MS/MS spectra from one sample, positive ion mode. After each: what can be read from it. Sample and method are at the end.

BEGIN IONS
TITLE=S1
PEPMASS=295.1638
84.0433 205 C4H6NO+
86.0954 170 C5H12N+
120.0798 999 C8H10N+
121.0850 51
123.0429 50 C7H7O2+
131.0484 58 C9H7O+
136.0716 150
164.0922 280 C9H12N2O+•
166.0856 128 C9H12NO2+
231.1159 65
END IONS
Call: The ion is C15H23N2O4+. This scan alone may not settle the call. RT 1.0 min.

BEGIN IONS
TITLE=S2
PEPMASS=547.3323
87.0430 74 C4H7O2+
89.0584 886 C4H9O2+ from *CCOCCO
90.0622 43
131.0690 52 C6H11O3+
133.0846 999 C6H13O3+ from *CCOCCOCCO
134.0884 78
175.0951 36
177.1110 302 C8H17O4+ from *CCOCCOCCOCCO
178.1136 32
221.1368 30
END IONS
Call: Likely dodecaethylene glycol, OCCOCCOCCOCCOCCOCCOCCOCCOCCOCCOCCOCCO (C24H50O13, [M+H]+). RT 3.3 min.
Structure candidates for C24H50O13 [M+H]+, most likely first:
  dodecaethylene glycol, OCCOCCOCCOCCOCCOCCOCCOCCOCCOCCOCCOCCO 0.83
  something else 0.17

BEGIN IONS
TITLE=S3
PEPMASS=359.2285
70.0647 212 C4H8N+
86.0954 849 C5H12N+
120.0804 276 C8H10N+
138.0904 239 C8H12NO+
141.1004 564 C7H13N2O+
155.1171 548 C8H15N2O+
183.1116 475 C9H15N2O2+
188.0679 280
200.1380 999 C9H18N3O2+
201.1222 503 C9H17N2O3+
END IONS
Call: [M+H]+ of C16H30N4O5; a weak lead is Asn-Ile-Leu, CCC(C)C(NC(=O)C(N)CC(N)=O)C(=O)NC(CC(C)C)C(=O)O or something close to it. Class: Polypeptides. RT 2.9 min.

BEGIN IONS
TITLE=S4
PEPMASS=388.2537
87.0430 47 C4H7O2+
89.0585 999 C4H9O2+ from *CCOCCO
90.0621 46
133.0847 931 C6H13O3+ from *CCOCCOCCO
134.0885 66
177.1105 246 C8H17O4+ from *CCOCCOCCOCCO
205.0891 23
221.1369 29
327.1991 35
371.2266 121 C16H35O9+ (NH3 lost)
END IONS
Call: Likely Octaethylene glycol, OCCOCCOCCOCCOCCOCCOCCOCCO (C16H34O9, [M+NH4]+). RT 2.8 min.
Structure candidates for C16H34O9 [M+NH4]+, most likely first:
  Octaethylene glycol, OCCOCCOCCOCCOCCOCCOCCOCCO 0.90
  something else 0.10

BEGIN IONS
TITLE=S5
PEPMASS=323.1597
124.0745 192 C7H10NO+
136.0746 362 C8H10NO+
137.0782 30
164.0696 999 C9H10NO2+
165.0728 98
182.0802 125 C9H12NO3+
END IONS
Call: Tentative composition C16H23N2O5+. RT 3.1 min.

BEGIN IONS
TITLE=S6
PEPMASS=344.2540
72.0793 270 C4H10N+
84.0796 63 C5H10N+
86.0957 999 C5H12N+
120.0788 103 C8H10N+
129.1011 83 C6H13N2O+
185.1642 570 C10H21N2O+
199.1788 92 C11H23N2O+
204.0618 151
231.1680 57 C11H23N2O3+
245.1835 57 C12H25N2O3+ (C5H9NO lost)
END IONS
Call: [M+H]+ of C17H33N3O4; a weak lead is Val-Leu-Ile, CCC(C)C(NC(=O)C(CC(C)C)NC(=O)C(N)C(C)C)C(=O)O or something close to it. RT 3.2 min.
Structure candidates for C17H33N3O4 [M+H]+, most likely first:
  Val-Ile-Ile, CCC(C)C(NC(=O)C(NC(=O)C(N)C(C)C)C(C)CC)C(=O)O 0.06
  Val-Ile-Leu, CCC(C)C(NC(=O)C(N)C(C)C)C(=O)NC(CC(C)C)C(=O)O 0.04
  Val-Leu-Ile, CCC(C)C(NC(=O)C(CC(C)C)NC(=O)C(N)C(C)C)C(=O)O 0.03
  something else 0.87

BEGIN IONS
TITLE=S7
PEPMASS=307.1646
122.0579 28
124.0741 59 C7H10NO+
126.0896 29
136.0741 610 C8H10NO+
137.0778 55
138.0900 460 C8H12NO+
152.0691 103 C8H10NO2+
164.0695 999 C9H10NO2+
165.0736 92
182.0797 35
END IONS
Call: The ion is C16H23N2O4+. This scan alone may not settle the call. RT 3.3 min.

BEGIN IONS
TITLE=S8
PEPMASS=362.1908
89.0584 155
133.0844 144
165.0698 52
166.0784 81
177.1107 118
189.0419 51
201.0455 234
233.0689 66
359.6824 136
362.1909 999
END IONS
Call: By mass alone: 89.0584 C4H9O2+. Often a marker: 89.0584 (polyethylene glycol unit); isomers are possible. No formula scored well. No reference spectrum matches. RT 3.5 min.

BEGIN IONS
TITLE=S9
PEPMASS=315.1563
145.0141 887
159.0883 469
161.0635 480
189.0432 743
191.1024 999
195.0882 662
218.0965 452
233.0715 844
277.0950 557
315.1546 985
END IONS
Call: No formula scored well. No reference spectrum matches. RT 3.4 min.

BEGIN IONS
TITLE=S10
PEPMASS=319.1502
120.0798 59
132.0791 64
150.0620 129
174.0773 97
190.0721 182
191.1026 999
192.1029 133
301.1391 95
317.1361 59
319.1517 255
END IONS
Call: By mass alone: 132.0791 C9H10N+, 120.0798 C8H10N+. No formula scored well. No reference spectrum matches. RT 1.3 min.

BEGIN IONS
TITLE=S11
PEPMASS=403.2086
84.0787 142
86.0963 145 C5H12N+
120.0794 132 C8H10N+
129.1017 247 C6H13N2O+
191.1029 999 C8H11N6+
192.1098 143
217.1194 237 C14H17O2+
283.0840 158
287.1609 281
375.2243 137
END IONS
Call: Likely formula C19H26N6O4 ([M+H]+, ion C19H27N6O4+). This scan alone may not settle the call. RT 2.8 min.

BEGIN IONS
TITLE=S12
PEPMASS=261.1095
84.0450 54
86.0945 84
109.0498 66 C4H5N4+
110.0340 29
134.0449 467 C5H4N5+
135.0301 60
144.0783 25
151.0712 999
152.0564 159 C7H8N2O2+•
259.0999 25
END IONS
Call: Likely formula C11H12N6O2 ([M+H]+, ion C11H13N6O2+). RT 0.9 min.
Structure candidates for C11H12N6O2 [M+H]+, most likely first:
  Nc1nc(N)c2ncn(C3C=CC(C(=O)O)C3)c2n1 (in silico) 0.19
  something else 0.81

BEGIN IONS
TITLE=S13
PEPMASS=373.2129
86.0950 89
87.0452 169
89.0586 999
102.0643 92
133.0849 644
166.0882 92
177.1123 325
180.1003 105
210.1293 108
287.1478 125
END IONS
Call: By mass alone: 102.0643 C3H8N3O+, 89.0586 C4H9O2+, 86.0950 C5H12N+. Often a marker: 89.0586 (polyethylene glycol unit); isomers are possible. No formula scored well. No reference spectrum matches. RT 3.6 min.

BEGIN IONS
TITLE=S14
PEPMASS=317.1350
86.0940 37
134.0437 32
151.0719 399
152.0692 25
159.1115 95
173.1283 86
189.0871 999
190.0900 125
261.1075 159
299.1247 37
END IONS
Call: No formula scored well. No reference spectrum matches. RT 2.2 min.

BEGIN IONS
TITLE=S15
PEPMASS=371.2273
84.0426 24
86.0954 67
87.0424 29
89.0586 999 C4H9O2+ from *CCOCCO
90.0617 56
129.1014 30
133.0847 579 C6H13O3+ from *CCOCCOCCO
177.1104 119 C8H17O4+ from *CCOCCOCCOCCO
197.1273 33
215.1391 37
END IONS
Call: Likely Octaethylene glycol, OCCOCCOCCOCCOCCOCCOCCOCCO (C16H34O9, [M+H]+). RT 2.8 min.
Structure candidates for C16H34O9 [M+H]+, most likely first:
  Octaethylene glycol, OCCOCCOCCOCCOCCOCCOCCOCCO 0.90
  something else 0.10

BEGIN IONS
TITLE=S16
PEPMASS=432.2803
87.0431 38
89.0587 777 C4H9O2+ from *CCOCCO
90.0621 44
133.0848 999 C6H13O3+ from *CCOCCOCCO
134.0882 75
177.1111 350 C8H17O4+ from *CCOCCOCCOCCO
221.1368 52 C10H21O5+ from *CCOCCOCCOCCOCCO
227.1030 81
371.2259 33
415.2536 122
END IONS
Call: Likely Nonaethylene glycol, OCCOCCOCCOCCOCCOCCOCCOCCOCCO (C18H38O10, [M+NH4]+). Class: Organooxygen compounds. RT 2.9 min.
Structure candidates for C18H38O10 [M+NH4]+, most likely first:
  Nonaethylene glycol, OCCOCCOCCOCCOCCOCCOCCOCCOCCO 0.87
  something else 0.13

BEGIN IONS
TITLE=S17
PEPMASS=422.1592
112.0507 22
136.0735 35
159.0904 25
182.0546 392 C7H8N3O3+
183.0625 51
192.0773 50 C8H15ClNO2+
210.0862 999
211.0877 76
212.1018 64
422.1572 460 precursor
END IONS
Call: Likely formula C19H24ClN5O4 ([M+H]+, ion C19H25ClN5O4+). Class: Diazinanes. RT 1.0 min.
Structure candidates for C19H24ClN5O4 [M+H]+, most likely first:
  O=c1n(CCCN2CCN(c3ccc(O)c(Cl)c3)CC2)nc2n1C=CC(O)C2O 0.50
  something else 0.50

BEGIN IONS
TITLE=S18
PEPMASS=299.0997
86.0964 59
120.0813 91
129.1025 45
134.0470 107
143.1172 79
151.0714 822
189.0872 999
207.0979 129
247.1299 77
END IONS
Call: By mass alone: 143.1172 C7H15N2O+, 86.0964 C5H12N+. Formula candidates: C14H14F3N2O2+, score 0.26. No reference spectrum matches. RT 2.2 min.

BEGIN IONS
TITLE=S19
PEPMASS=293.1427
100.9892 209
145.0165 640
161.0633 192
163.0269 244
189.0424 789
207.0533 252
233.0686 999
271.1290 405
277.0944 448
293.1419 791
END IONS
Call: Reads as calcium adduct ion (CaC15H25O3+). RT 3.3 min.

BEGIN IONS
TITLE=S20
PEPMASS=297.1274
84.0788 125
103.0523 142
104.0548 39
120.0796 999 C8H10N+
121.0836 52
136.0623 76
162.0432 49
189.0858 398
190.0881 52
END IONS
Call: [M+H]+ of C14H20N2O3S; a weak lead is H-Phe-Met-OH, CSCCC(NC(=O)C(N)Cc1ccccc1)C(=O)O or something close to it. This scan alone may not settle the call. RT 2.3 min.
Structure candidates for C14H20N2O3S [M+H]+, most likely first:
  H-Phe-Met-OH, CSCCC(NC(=O)C(N)Cc1ccccc1)C(=O)O 0.36
  something else 0.64

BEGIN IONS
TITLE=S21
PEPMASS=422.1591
136.0745 27
182.0557 430 C6H13ClNO3+
183.0590 48
192.0756 40
210.0868 999 C8H17ClNO3+
211.0897 96
212.1010 33
422.1586 445 precursor
END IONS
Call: Tentatively O=c1n(CCCN2CCN(c3ccc(O)c(Cl)c3)CC2)nc2n1C=CC(O)C2O (C19H24ClN5O4, [M+H]+). RT 1.1 min.
Structure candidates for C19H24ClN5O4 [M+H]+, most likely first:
  O=c1n(CCCN2CCN(c3ccc(O)c(Cl)c3)CC2)nc2n1C=CC(O)C2O 0.50
  something else 0.50

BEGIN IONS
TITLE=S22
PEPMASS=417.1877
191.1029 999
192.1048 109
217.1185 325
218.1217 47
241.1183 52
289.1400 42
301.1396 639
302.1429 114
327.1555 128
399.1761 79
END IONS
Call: No formula scored well. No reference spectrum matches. RT 2.7 min.

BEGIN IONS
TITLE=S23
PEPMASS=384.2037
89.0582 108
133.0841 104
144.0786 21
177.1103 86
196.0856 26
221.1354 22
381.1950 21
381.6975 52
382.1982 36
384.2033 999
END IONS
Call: By mass alone: 144.0786 C10H10N+, 89.0582 C4H9O2+. Often a marker: 89.0582 (polyethylene glycol unit); isomers are possible. No formula scored well. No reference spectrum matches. RT 3.6 min.

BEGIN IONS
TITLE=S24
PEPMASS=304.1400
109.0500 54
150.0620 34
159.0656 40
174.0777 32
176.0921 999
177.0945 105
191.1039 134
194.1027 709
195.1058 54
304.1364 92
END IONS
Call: No formula scored well. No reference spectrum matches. RT 1.1 min.

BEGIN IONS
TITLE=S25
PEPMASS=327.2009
86.0962 86
89.0584 999 C4H9O2+ from *CCOCCO
91.0532 89 C7H7+
119.0480 116 C8H7O+
120.0801 67
133.0845 482 C6H13O3+ from *CCOCCOCCO
136.0746 822
137.0772 49
177.1112 94 C8H17O4+ from *CCOCCOCCOCCO
229.1558 41
END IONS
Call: Likely heptaethylene glycol, OCCOCCOCCOCCOCCOCCOCCO (C14H30O8, [M+H]+). This scan alone may not settle the call. RT 2.5 min.
Structure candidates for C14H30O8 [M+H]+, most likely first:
  heptaethylene glycol, OCCOCCOCCOCCOCCOCCOCCO 0.78
  something else 0.22

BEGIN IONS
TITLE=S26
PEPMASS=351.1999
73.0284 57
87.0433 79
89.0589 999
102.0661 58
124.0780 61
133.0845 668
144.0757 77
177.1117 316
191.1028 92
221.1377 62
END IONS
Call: Formula candidates: C16H31O8+, score 0.62. If right, neutral C16H30O8, [M+H]+. If C16H31O8+: fragments: 221.1377 C10H21O5+, 177.1117 C8H17O4+, 133.0845 C6H13O3+, 89.0589 C4H9O2+, 87.0433 C4H7O2+, 73.0284 C3H5O2+. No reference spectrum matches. RT 3.5 min.

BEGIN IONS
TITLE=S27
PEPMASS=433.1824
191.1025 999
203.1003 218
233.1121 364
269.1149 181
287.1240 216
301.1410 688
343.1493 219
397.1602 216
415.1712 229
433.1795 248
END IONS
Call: Losses from the precursor: 2 H2O to 397.1602, C6H10O4 to 287.1240. No formula scored well. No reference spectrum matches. RT 2.4 min.

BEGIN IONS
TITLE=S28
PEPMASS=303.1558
79.0529 47 C6H7+
86.0951 198 C5H12N+
134.0455 61 C5H4N5+
151.0716 724
157.1342 92
189.0876 999 C8H9N6+
190.0912 72
191.1026 82 C8H11N6+
207.0979 92 C8H11N6O+ (C6H8O lost)
247.1294 66
END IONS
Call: Likely formula C14H18N6O2 ([M+H]+, ion C14H19N6O2+). Class: Nucleoside and nucleotide analogues. RT 2.3 min.

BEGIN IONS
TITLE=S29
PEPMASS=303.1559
79.0526 29
134.0460 63
143.1151 41
151.0713 999
152.0733 62
189.0868 936 C8H9N6+
190.0912 103
207.0980 145 C8H11N6O+ (C6H8O lost)
247.1293 66
303.1564 33 precursor
END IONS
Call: Likely formula C14H18N6O2 ([M+H]+, ion C14H19N6O2+). RT 2.2 min.

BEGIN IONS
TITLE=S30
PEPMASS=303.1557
79.0533 48 C6H7+
86.0957 52 C5H12N+
134.0442 77 C5H4N5+
151.0722 739
152.0735 65
189.0871 999 C8H9N6+
190.0902 126
191.1008 51
207.0989 49
247.1298 99
END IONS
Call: Likely formula C14H18N6O2 ([M+H]+, ion C14H19N6O2+). RT 2.1 min.

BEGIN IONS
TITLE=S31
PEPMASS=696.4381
87.0431 68 C4H7O2+
89.0585 459 C4H9O2+ from *CCOCCO
131.0692 70 C6H11O3+
133.0848 999 C6H13O3+ from *CCOCCOCCO
134.0882 69
177.1111 495 C8H17O4+ from *CCOCCOCCOCCO
221.1373 94 C10H21O5+ from *CCOCCOCCOCCOCCO
679.4114 216
680.4123 98
696.4370 155 precursor
END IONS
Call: Likely HO-PEG15-OH, OCCOCCOCCOCCOCCOCCOCCOCCOCCOCCOCCOCCOCCOCCOCCO (C30H62O16, [M+NH4]+). RT 3.5 min.
Structure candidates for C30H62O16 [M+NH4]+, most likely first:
  HO-PEG15-OH, OCCOCCOCCOCCOCCOCCOCCOCCOCCOCCOCCOCCOCCOCCOCCO 0.76
  something else 0.24

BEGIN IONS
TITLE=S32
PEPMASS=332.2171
84.0797 37
86.0953 339 C5H12N+
87.0537 37
120.0765 35
128.1057 184 C7H14NO+
129.1060 23
173.1272 999 C8H17N2O2+
174.1296 79
189.0878 83
201.1211 27
END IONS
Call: [M+H]+ of C15H29N3O5; a weak lead is Ser-Ile-Leu, CCC(C)C(NC(=O)C(N)CO)C(=O)NC(CC(C)C)C(=O)O or something close to it. Class: Carboxylic acids and derivatives. RT 2.9 min.
Structure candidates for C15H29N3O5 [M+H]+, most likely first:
  Ser-Ile-Ile, CCC(C)C(NC(=O)C(NC(=O)C(N)CO)C(C)CC)C(=O)O 0.16
  Ser-Ile-Leu, CCC(C)C(NC(=O)C(N)CO)C(=O)NC(CC(C)C)C(=O)O 0.10
  Ser-Leu-Leu, CC(C)CC(NC(=O)C(CC(C)C)NC(=O)C(N)CO)C(=O)O 0.04
  Ser-Leu-Ile, CCC(C)C(NC(=O)C(CC(C)C)NC(=O)C(N)CO)C(=O)O 0.04
  something else 0.66

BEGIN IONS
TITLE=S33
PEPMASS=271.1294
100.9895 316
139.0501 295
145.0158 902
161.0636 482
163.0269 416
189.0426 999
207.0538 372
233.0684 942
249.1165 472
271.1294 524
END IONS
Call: Reads as calcium adduct ion (CaC9H24N2O3Na+). RT 3.2 min.

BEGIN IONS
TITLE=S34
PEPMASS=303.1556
79.0525 44
134.0443 45 C5H4N5+
143.1167 26
151.0715 734
152.0731 45
189.0873 999 C8H9N6+
190.0900 112
207.0963 53 C8H11N6O+ (C6H8O lost)
247.1290 87 C11H15N6O+ (C3H4O lost)
END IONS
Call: Likely formula C14H18N6O2 ([M+H]+, ion C14H19N6O2+). Class: Nucleoside and nucleotide analogues. RT 2.1 min.

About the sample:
Organism or sample type: Homo sapiens
MS platform: maXis
Preparation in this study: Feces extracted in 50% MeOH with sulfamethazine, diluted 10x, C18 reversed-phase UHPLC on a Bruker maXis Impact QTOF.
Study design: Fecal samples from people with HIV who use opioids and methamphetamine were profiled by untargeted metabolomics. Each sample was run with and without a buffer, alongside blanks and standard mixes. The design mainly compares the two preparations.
Extract: 50% methanol
Treatment: no buffer
Material: feces
Method: C18 RP-UHPLC, Bruker maXis Impact
Clinical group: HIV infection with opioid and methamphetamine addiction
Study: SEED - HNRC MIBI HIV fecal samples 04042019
